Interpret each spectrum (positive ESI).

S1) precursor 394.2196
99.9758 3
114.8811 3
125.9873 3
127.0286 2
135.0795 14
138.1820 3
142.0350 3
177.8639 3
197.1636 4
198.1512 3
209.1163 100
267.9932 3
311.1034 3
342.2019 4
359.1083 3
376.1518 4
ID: [M+NH4]+ of C21H28O6; best candidate, uncertain: Bisphenol A bis(2,3-dihydroxypropyl) ether, CC(C)(c1ccc(OCC(O)CO)cc1)c1ccc(OCC(O)CO)cc1. This scan alone may not settle the call. Estimated probability 0.69. It comes off at 7.4 min.
Annotated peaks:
135.0795 C9H11O+
209.1163 C12H17O3+
Ranked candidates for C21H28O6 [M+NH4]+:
Bisphenol A bis(2,3-dihydroxypropyl) ether, CC(C)(c1ccc(OCC(O)CO)cc1)c1ccc(OCC(O)CO)cc1 (0.69)
something else (0.31)

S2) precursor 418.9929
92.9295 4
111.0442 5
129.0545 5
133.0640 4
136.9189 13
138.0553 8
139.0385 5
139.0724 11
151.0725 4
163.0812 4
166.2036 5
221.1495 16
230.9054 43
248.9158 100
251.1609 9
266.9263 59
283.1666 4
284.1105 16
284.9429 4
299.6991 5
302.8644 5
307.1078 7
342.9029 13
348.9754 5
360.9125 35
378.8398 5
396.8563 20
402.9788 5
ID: Likely inorganic or metal-containing ion. Estimated probability 0.80. It comes off at 7.4 min.

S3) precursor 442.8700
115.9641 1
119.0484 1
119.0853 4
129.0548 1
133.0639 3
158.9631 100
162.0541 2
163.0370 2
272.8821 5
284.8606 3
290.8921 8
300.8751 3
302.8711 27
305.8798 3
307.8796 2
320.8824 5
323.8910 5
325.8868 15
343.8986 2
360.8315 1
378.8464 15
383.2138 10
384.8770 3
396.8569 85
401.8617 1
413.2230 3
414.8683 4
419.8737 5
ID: Likely inorganic or metal-containing ion. Estimated probability 0.80. It comes off at 6.1 min.

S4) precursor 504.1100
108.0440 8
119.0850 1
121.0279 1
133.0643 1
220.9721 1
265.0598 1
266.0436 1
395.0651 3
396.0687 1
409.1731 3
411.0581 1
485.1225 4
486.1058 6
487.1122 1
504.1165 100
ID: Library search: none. Formula: undetermined. Fragments with one fitting formula: 119.0850 C9H11+, 108.0440 C6H6NO+. It comes off at 8.2 min.

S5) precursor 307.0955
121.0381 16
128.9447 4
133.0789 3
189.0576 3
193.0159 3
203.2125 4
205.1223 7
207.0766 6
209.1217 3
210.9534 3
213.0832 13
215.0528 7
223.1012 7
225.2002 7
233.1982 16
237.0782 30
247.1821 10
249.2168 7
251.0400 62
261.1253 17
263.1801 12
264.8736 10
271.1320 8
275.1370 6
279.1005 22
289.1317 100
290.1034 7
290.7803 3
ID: The ion is C19H15O4+. This scan alone may not settle the call. Some main peaks are unassigned, so the spectrum may be mixed. It comes off at 8.6 min.

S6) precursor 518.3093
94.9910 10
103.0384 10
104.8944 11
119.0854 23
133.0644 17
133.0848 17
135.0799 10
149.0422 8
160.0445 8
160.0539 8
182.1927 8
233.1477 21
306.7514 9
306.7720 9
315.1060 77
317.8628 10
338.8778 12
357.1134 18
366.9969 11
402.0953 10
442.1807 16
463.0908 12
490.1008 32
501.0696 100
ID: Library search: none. Formula: undetermined. Fragments with one fitting formula: 135.0799 C9H11O+, 119.0854 C9H11+, 103.0384 C4H7O3+. It comes off at 8.0 min.

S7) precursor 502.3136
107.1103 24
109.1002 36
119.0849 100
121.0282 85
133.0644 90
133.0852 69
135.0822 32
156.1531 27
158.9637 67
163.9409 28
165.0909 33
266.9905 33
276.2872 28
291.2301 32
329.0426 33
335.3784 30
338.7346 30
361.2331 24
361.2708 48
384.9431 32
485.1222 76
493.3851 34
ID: Best ion formula, uncertain: C29H44NO6+. It comes off at 7.6 min.

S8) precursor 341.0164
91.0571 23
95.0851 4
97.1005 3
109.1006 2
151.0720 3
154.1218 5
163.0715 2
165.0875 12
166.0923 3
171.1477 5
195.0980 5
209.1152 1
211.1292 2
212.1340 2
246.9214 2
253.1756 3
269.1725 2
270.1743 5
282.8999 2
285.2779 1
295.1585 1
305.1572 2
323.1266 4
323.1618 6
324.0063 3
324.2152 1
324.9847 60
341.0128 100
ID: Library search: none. Tentative formulas, best first: C14H14ClN2O2S2+ 0.13. Fragments with one fitting formula: 95.0851 C7H11+. It comes off at 7.2 min.

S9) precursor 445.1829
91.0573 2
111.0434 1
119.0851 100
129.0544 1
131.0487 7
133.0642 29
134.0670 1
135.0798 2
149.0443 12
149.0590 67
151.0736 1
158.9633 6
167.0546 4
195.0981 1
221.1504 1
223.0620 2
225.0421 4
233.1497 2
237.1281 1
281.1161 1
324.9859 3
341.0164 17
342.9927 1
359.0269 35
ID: Likely formula C24H28O8 ([M+H]+, ion C24H29O8+). Estimated probability 0.89. It comes off at 7.9 min.
Annotated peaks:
119.0851 C9H11+
131.0487 C9H7O+
133.0642 C9H9O+
149.0443 C5H9O5+
149.0590 C9H9O2+

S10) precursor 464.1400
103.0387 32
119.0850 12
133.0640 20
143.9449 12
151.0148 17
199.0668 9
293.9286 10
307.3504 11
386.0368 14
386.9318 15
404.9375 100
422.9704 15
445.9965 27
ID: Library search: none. Formula: undetermined. Fragments with one fitting formula: 119.0850 C9H11+, 103.0387 C4H7O3+. It comes off at 7.2 min.

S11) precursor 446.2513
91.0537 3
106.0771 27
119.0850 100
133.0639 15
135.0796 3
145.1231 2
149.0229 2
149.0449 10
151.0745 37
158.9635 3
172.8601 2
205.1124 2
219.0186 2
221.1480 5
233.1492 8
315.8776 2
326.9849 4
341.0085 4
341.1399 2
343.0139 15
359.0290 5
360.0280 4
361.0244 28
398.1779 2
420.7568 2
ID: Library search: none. Formula: undetermined. Fragments with one fitting formula: 149.0449 C6H5N4O+, 119.0850 C9H11+. It comes off at 8.2 min.

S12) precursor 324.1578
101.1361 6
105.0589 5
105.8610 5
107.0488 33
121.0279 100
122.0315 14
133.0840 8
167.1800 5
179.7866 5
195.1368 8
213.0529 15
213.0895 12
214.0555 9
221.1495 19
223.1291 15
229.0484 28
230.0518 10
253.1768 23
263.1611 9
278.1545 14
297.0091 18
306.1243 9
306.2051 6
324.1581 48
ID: Best ion formula, uncertain: C20H22NO3+. This scan alone may not settle the call. Estimated probability 0.89. It comes off at 8.3 min.
Annotated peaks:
107.0488 C7H7O+
121.0279 C7H5O2+
213.0529 C13H9O3+
213.0895 C14H13O2+
324.1581 precursor

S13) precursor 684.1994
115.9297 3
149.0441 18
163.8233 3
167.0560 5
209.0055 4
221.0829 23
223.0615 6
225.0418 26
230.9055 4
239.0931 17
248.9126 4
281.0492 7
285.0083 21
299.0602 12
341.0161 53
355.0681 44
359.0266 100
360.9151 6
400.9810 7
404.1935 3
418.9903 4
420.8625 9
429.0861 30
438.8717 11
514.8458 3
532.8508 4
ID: Likely siloxane background ion. Estimated probability 0.95. It comes off at 6.1 min.

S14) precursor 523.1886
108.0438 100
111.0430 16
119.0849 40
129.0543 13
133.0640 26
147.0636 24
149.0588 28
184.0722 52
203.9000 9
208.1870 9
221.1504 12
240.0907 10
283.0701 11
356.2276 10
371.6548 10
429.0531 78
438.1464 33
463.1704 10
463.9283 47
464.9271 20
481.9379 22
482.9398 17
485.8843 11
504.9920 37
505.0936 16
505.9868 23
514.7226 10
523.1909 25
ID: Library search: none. Formula: undetermined. Fragments with one fitting formula: 129.0543 C6H9O3+, 119.0849 C9H11+, 108.0438 C6H6NO+. It comes off at 7.7 min.

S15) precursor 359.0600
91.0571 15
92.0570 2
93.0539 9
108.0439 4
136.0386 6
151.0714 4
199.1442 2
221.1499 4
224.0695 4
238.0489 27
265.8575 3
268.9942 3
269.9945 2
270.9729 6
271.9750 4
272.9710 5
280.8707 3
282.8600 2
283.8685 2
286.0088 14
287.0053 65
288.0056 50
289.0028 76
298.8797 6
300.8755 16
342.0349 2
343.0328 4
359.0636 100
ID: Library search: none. Formula: undetermined. Fragments with one fitting formula: 108.0439 C6H6NO+, 93.0539 C3H9O3+. It comes off at 6.0 min.

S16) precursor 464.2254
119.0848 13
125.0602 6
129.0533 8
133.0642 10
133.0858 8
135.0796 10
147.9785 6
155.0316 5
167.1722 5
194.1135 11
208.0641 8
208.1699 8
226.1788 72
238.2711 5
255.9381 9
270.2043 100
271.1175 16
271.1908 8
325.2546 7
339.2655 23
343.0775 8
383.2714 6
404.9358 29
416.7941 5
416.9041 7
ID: Best ion formula, uncertain: C24H34NO8+. This scan alone may not settle the call. Estimated probability 0.71. It comes off at 8.3 min.
Annotated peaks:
119.0848 C9H11+
129.0533 C6H9O3+
133.0642 C9H9O+
133.0858 C6H13O3+
135.0796 C9H11O+
226.1788 C13H24NO2+
270.2043 C15H28NO3+
271.1175 C13H19O6+

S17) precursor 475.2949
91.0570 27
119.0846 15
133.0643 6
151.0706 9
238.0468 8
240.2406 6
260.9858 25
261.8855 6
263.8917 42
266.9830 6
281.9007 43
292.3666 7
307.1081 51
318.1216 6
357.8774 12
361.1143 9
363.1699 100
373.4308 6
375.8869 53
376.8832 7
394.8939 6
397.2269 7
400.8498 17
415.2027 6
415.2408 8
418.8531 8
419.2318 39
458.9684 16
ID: Likely formula C28H43O4P ([M+H]+, ion C28H44O4P+). It comes off at 7.1 min.

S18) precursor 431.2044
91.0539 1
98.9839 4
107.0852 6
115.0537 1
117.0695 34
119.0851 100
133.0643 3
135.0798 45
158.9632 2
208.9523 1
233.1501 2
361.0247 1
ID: Best ion formula, uncertain: C24H31O7+. Estimated probability 0.63. It comes off at 8.4 min.
Annotated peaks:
107.0852 C8H11+
117.0695 C9H9+
119.0851 C9H11+
135.0798 C9H11O+

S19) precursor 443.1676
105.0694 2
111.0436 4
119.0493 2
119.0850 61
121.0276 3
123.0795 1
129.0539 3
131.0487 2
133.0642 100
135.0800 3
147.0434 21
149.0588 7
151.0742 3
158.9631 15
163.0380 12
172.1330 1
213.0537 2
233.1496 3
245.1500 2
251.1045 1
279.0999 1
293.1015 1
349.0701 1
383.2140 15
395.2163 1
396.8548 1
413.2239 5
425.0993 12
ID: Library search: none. Tentative formulas, best first: C24H27O8+ 0.64. The first would be C24H26O8 as [M+H]+. Assuming C24H27O8+: assigned ions: 163.0380 C9H7O3+, 149.0588 C9H9O2+, 147.0434 C9H7O2+, 133.0642 C9H9O+, 119.0850 C9H11+, 111.0436 C6H7O2+. It comes off at 8.1 min.

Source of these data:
Sample origin: Homo sapiens
MS platform: LTQ Orbitrap Velos
Study design: Lipidomics of human 2B4 cells mock-infected or infected with icSARS-CoV or the icSARS-CoV delta ORF6 mutant at MOI 5. Cells were harvested over a time course from 0 to 72 h post-infection, with replicates per group.
Preparation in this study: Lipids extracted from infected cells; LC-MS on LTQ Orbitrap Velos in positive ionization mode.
Dose: MOI 5
Method: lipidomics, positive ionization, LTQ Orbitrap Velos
Material: cells
Strain: 2B4
Time: 24 h post-infection
Treatment: icSARS-CoV infection
Dataset: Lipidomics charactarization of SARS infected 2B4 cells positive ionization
